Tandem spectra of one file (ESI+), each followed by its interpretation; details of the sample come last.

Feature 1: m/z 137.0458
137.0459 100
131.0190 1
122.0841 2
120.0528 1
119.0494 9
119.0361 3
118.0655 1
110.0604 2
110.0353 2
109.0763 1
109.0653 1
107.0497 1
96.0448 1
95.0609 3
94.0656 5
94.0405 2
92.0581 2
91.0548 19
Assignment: Ion formula C5H5N4O+; adduct and structure open. tR 0.4 min.

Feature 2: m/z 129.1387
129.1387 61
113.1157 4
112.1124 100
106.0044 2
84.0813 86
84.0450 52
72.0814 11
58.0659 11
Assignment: Ion C7H17N2+, likely [M+H]+ of C7H16N2; structure open. tR 0.4 min.
Annotated peaks: 58.0659: C3H8N+ (C4H9N lost); 72.0814: C4H10N+ (C3H7N lost); 84.0813: C5H10N+ (C2H7N lost); 112.1124: C7H14N+ (NH3 lost); 129.1387: precursor
Candidates for C7H16N2 [M+H]+, with the chance of each: 3-pyrrolidin-1-ylpropan-1-amine, NCCCN1CCCC1: 0.28; 3-(butylideneamino)propan-1-amine, CCCC=NCCCN: 0.04; other: 0.68

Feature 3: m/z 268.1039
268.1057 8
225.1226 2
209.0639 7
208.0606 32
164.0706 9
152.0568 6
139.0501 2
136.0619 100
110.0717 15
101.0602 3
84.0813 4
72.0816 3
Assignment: [M+H]+ of C10H13N5O4, probably Adenosine, Nc1ncnc2c1ncn2C1OC(CO)C(O)C1O. Class: Purine nucleosides. tR 0.4 min.
Annotated peaks: 110.0717: C5H8N3+ (C5H6N2O4 lost); 136.0619: C5H6N5+ protonated adenine; 152.0568: C5H6N5O+ (C5H8O3 lost); 268.1057: precursor
Candidates for C10H13N5O4 [M+H]+, with the chance of each: Adenosine, Nc1ncnc2c1ncn2C1OC(CO)C(O)C1O: 0.72; other: 0.28

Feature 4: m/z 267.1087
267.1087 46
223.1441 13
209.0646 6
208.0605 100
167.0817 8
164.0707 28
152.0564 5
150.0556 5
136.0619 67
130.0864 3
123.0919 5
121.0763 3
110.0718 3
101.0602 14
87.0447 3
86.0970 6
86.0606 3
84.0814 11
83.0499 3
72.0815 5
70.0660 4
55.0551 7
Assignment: Best ion formula, uncertain: C11H15N4O4+. This spectrum alone may not be enough to confirm it. tR 0.4 min.
Annotated peaks: 55.0551: C4H7+; 72.0815: C4H10N+ (C7H5N3O4 lost); 84.0814: C5H10N+ (C6H5N3O4 lost); 86.0970: C5H12N+ (C6H3N3O4 lost); 101.0602: C5H9O2+ (C6H6N4O2 lost); 123.0919: C7H11N2+ (C4H4N2O4 lost); 150.0556: C8H8NO2+ (C3H7N3O2 lost); 164.0707: C9H10NO2+ (C2H5N3O2 lost); 167.0817: C8H11N2O2+ (C3H4N2O2 lost); 208.0605: C10H10NO4+ (CH5N3 lost); 267.1087: precursor
Candidates, with the chance of each: O=C1CCC(C(=O)NC(Cc2cnc[nH]2)C(=O)O)N1 as [M+H]+: 0.11; gamma-Glu-His, NC(CCC(=O)NC(Cc1cnc[nH]1)C(=O)O)C(=O)O as [M+H-H2O]+: 0.04; other: 0.85

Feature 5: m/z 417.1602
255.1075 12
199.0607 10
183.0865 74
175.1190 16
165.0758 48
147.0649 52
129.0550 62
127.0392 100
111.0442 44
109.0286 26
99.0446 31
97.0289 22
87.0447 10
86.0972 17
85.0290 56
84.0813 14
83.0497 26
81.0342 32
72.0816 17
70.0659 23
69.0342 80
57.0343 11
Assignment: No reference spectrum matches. No confident formula. Precursor loses C6H10O5 to 255.1075. Fragments with one fitting formula: 129.0550 C6H9O3+, 127.0392 C6H7O3+, 111.0442 C6H7O2+, 109.0286 C6H5O2+, 99.0446 C5H7O2+, 97.0289 C5H5O2+, 87.0447 C4H7O2+, 85.0290 C4H5O2+, 84.0813 C5H10N+, 83.0497 C5H7O+. tR 0.4 min.

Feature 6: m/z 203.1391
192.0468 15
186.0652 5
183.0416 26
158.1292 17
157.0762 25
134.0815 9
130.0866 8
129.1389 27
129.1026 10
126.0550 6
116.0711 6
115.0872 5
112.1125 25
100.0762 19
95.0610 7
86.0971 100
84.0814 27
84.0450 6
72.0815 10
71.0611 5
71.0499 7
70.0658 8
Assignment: Ion C9H19N2O3+, likely [M+H]+ of C9H18N2O3; structure open. A better scan would help confirm this. tR 0.4 min.
Annotated peaks: 70.0658: C4H8N+ (C5H11NO3 lost); 71.0499: C4H7O+ (C5H12N2O2 lost); 71.0611: C3H7N2+ (C6H12O3 lost); 72.0815: C4H10N+ (C5H9NO3 lost); 84.0450: C4H6NO+ (C5H13NO2 lost); 84.0814: C5H10N+ (C4H9NO3 lost); 86.0971: C5H12N+ (C4H7NO3 lost); 95.0610: C5H7N2+ (C4H12O3 lost); 100.0762: C5H10NO+ (C4H9NO2 lost); 112.1125: C7H14N+ (C2H5NO3 lost); 115.0872: C5H11N2O+ (C4H8O2 lost); 116.0711: C5H10NO2+ (C4H9NO lost); 126.0550: C6H8NO2+ (C3H11NO lost); 129.1026: C6H13N2O+ (C3H6O2 lost); 129.1389: C7H17N2+ (C2H2O3 lost); 130.0866: C6H12NO2+ (C3H7NO lost); 134.0815: C5H12NO3+ (C4H7N lost)

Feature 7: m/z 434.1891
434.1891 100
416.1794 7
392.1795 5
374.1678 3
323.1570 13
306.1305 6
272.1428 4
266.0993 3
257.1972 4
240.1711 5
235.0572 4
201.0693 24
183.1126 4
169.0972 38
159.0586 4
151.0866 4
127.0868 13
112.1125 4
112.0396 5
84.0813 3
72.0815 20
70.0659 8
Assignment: Ion C17H32N5O4S2+, likely [M+H]+ of C17H31N5O4S2; structure open. Class: Carboxylic acids and derivatives. tR 0.4 min.
Annotated peaks: 70.0659: C4H8N+; 72.0815: C4H10N+; 84.0813: C5H10N+; 112.0396: C5H6NO2+; 112.1125: C7H14N+; 127.0868: C6H11N2O+; 151.0866: C8H11N2O+; 159.0586: C6H11N2OS+; 169.0972: C8H13N2O2+; 183.1126: C9H15N2O2+; 201.0693: C8H13N2O2S+; 240.1711: C12H22N3O2+ (C5H10N2O2S2 lost); 257.1972: C12H25N4O2+ (C5H7NO2S2 lost); 266.0993: C9H20N3O2S2+ (C8H12N2O2 lost); 272.1428: C12H22N3O2S+ (C5H10N2O2S lost); 306.1305: C12H24N3O2S2+ (C5H8N2O2 lost); 323.1570: C12H27N4O2S2+ (C5H5NO2 lost); 374.1678: C15H28N5O2S2+ (C2H4O2 lost); 392.1795: C15H30N5O3S2+ (C2H2O lost); 416.1794: C17H30N5O3S2+ (H2O lost); 434.1891: precursor

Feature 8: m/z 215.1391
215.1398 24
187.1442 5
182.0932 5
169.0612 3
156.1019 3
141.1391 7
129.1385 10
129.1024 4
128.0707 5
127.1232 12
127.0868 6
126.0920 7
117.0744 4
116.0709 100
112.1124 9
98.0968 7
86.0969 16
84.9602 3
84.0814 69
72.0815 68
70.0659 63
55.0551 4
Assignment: Ion C10H19N2O3+, likely [M+H]+ of C10H18N2O3; structure open. Class: Carboxylic acids and derivatives. A better scan would help confirm this. tR 0.4 min.
Annotated peaks: 70.0659: C4H8N+ (C6H11NO3 lost); 72.0815: C4H10N+ (C6H9NO3 lost); 84.0814: C5H10N+ (C5H9NO3 lost); 86.0969: C5H12N+ (C5H7NO3 lost); 98.0968: C6H12N+ (C4H7NO3 lost); 112.1124: C7H14N+ (C3H5NO3 lost); 116.0709: C5H10NO2+ (C5H9NO lost); 126.0920: C7H12NO+ (C3H7NO2 lost); 127.0868: C6H11N2O+ (C4H8O2 lost); 127.1232: C7H15N2+ (C3H4O3 lost); 128.0707: C6H10NO2+ (C4H9NO lost); 129.1385: C7H17N2+ (C3H2O3 lost); 141.1391: C8H17N2+ (C2H2O3 lost); 187.1442: C9H19N2O2+ (CO lost); 215.1398: precursor
Candidates for C10H18N2O3 [M+H]+, with the chance of each: H-Pro-Val-OH, CC(C)C(NC(=O)C1CCCN1)C(=O)O: 0.15; other: 0.85

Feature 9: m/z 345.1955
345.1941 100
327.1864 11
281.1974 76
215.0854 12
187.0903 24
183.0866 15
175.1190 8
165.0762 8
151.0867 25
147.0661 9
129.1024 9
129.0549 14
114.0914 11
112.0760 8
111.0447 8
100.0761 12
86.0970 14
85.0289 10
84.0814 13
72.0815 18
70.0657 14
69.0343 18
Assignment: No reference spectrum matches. Candidate ion formulas, none certain: C15H29N4O3S+ (score 0.67, explains 80%). The first would be C15H28N4O3S as [M+H]+. Assuming C15H29N4O3S+: main product ions: 327.1864 C15H27N4O2S+, 281.1974 C14H25N4O2+, 215.0854 C9H15N2O2S+, 187.0903 C8H15N2OS+, 175.1190 C6H15N4O2+, 151.0867 C8H11N2O+, 147.0661 C7H7N4+, 129.1024 C6H13N2O+, 129.0549 C6H9O3+, 114.0914 C6H12NO+, 112.0760 C6H10NO+, 111.0447 C6H7O2+, 100.0761 C5H10NO+, 86.0970 C5H12N+, 85.0289 C4H5O2+, 84.0814 C5H10N+, 72.0815 C4H10N+, 70.0657 C4H8N+, 69.0343 C4H5O+. Precursor loses H2O to 327.1864. tR 0.4 min.

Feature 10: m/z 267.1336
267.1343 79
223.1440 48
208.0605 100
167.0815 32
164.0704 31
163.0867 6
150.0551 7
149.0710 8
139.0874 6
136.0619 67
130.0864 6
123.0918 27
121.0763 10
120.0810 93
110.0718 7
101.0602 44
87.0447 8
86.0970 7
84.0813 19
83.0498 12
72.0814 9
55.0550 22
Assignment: Best ion formula, uncertain: C13H19N2O4+. A better scan would help confirm this. tR 0.4 min.
Annotated peaks: 55.0550: C4H7+; 72.0814: C4H10N+ (C9H9NO4 lost); 83.0498: C5H7O+ (C8H12N2O3 lost); 84.0813: C5H10N+ (C8H9NO4 lost); 86.0970: C5H12N+ (C8H7NO4 lost); 87.0447: C4H7O2+ (C9H12N2O2 lost); 101.0602: C5H9O2+ (C8H10N2O2 lost); 120.0810: C8H10N+ (C5H9NO4 lost); 121.0763: C7H9N2+ (C6H10O4 lost); 123.0918: C7H11N2+ (C6H8O4 lost); 130.0864: C6H12NO2+ (C7H7NO2 lost); 139.0874: C7H11N2O+ (C6H8O3 lost); 149.0710: C8H9N2O+ (C5H10O3 lost); 150.0551: C8H8NO2+ (C5H11NO2 lost); 163.0867: C9H11N2O+ (C4H8O3 lost); 164.0704: C9H10NO2+ (C4H9NO2 lost); 167.0815: C8H11N2O2+ (C5H8O2 lost); 208.0605: C10H10NO4+ (C3H9N lost); 223.1440: C12H19N2O2+ (CO2 lost); 267.1343: precursor

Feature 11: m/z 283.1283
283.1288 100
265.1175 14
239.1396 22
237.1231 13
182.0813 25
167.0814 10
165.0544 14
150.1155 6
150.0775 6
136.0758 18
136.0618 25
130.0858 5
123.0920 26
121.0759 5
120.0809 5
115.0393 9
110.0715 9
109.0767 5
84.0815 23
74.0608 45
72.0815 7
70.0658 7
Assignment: [M+H]+ of C13H18N2O5; probably Thr-Tyr, CC(O)C(N)C(=O)NC(Cc1ccc(O)cc1)C(=O)O or a near isomer. Class: Carboxylic acids and derivatives. tR 0.4 min.
Annotated peaks: 70.0658: C4H8N+; 72.0815: C4H10N+; 74.0608: C3H8NO+; 84.0815: C5H10N+ (C8H9NO5 lost); 109.0767: C6H9N2+ (C7H10O5 lost); 115.0393: C5H7O3+ (C8H12N2O2 lost); 120.0809: C8H10N+ (C5H9NO5 lost); 121.0759: C7H9N2+ (C6H10O5 lost); 123.0920: C7H11N2+ (C6H8O5 lost); 130.0858: C6H12NO2+ (C7H7NO3 lost); 136.0758: C8H10NO+ (C5H9NO4 lost); 150.1155: C9H14N2+•; 165.0544: C9H9O3+ (C4H10N2O2 lost); 167.0814: C8H11N2O2+ (C5H8O3 lost); 182.0813: C9H12NO3+ (C4H7NO2 lost); 237.1231: C12H17N2O3+ (CH2O2 lost); 239.1396: C12H19N2O3+ (CO2 lost); 283.1288: precursor
Candidates for C13H18N2O5 [M+H]+, with the chance of each: Thr-Tyr, CC(O)C(N)C(=O)NC(Cc1ccc(O)cc1)C(=O)O: 0.75; other: 0.25

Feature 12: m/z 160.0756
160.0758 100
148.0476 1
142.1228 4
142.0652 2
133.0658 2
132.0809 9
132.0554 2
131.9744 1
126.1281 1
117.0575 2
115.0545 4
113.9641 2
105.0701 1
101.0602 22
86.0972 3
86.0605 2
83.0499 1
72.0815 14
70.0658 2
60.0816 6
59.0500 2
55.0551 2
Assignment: Ion C10H10NO+, likely [M+H]+ of C10H9NO; structure open. tR 0.5 min.

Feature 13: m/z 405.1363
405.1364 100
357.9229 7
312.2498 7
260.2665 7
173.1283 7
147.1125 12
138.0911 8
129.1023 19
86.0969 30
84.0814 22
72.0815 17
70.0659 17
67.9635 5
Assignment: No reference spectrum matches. No confident formula. Fragments with one fitting formula: 138.0911 C8H12NO+, 129.1023 C6H13N2O+, 86.0969 C5H12N+, 84.0814 C5H10N+. tR 0.5 min.

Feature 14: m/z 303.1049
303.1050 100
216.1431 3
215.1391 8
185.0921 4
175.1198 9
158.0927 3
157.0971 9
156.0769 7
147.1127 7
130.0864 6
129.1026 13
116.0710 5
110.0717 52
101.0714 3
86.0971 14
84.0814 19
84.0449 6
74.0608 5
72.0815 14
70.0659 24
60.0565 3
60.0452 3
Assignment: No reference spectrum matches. No confident formula. Fragments with one fitting formula: 158.0927 C6H12N3O2+, 157.0971 C7H13N2O2+, 156.0769 C6H10N3O2+, 147.1127 C6H15N2O2+, 130.0864 C6H12NO2+, 129.1026 C6H13N2O+, 116.0710 C5H10NO2+, 110.0717 C5H8N3+, 101.0714 C4H9N2O+, 86.0971 C5H12N+, 84.0814 C5H10N+, 84.0449 C4H6NO+. tR 0.5 min.

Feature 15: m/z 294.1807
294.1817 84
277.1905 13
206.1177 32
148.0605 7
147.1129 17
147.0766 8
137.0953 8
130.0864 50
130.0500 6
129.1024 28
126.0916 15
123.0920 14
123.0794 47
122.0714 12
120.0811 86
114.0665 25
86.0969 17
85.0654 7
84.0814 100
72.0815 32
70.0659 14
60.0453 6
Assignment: Ion C15H24N3O3+, likely [M+H]+ of C15H23N3O3; structure open. Class: Carboxylic acids and derivatives. tR 0.5 min.
Annotated peaks: 60.0453: C2H6NO+; 70.0659: C4H8N+; 72.0815: C4H10N+; 84.0814: C5H10N+; 85.0654: C5H9O+; 86.0969: C5H12N+; 114.0665: C4H8N3O+ (C11H16O2 lost); 120.0811: C8H10N+ (C7H14N2O3 lost); 122.0714: C6H8N3+ (C9H16O3 lost); 123.0794: C6H9N3+•; 123.0920: C7H11N2+ (C8H13NO3 lost); 126.0916: C7H12NO+ (C8H12N2O2 lost); 129.1024: C6H13N2O+ (C9H11NO2 lost); 130.0500: C5H8NO3+ (C10H16N2 lost); 130.0864: C6H12NO2+ (C9H12N2O lost); 147.0766: C5H11N2O3+ (C10H13N lost); 147.1129: C6H15N2O2+ (C9H9NO lost); 206.1177: C12H16NO2+ (C3H8N2O lost); 294.1817: precursor
Candidates for C15H23N3O3 [M+H]+, with the chance of each: phenylalanyllysine, NCCCCC(NC(=O)C(N)Cc1ccccc1)C(=O)O: 0.14; Lysylphenylalanine, NCCCCC(N)C(=O)NC(Cc1ccccc1)C(=O)O: 0.04; other: 0.82

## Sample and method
Sample origin: Rattus norvegicus
Acquired on: Q Exactive
This injection: treatment: prebiotic diet (GOS and polydextrose); method: C18 reverse phase, positive mode, Q Exactive; time: time point 4; material: feces; strain: Sprague Dawley; latitude and longitude as deposited: 42.06 N, 87.67 W; sleep: sleep deprivation; extract: methanol-water methanol-water (1:1)
Title: ONR Primary - Stool and Plasma
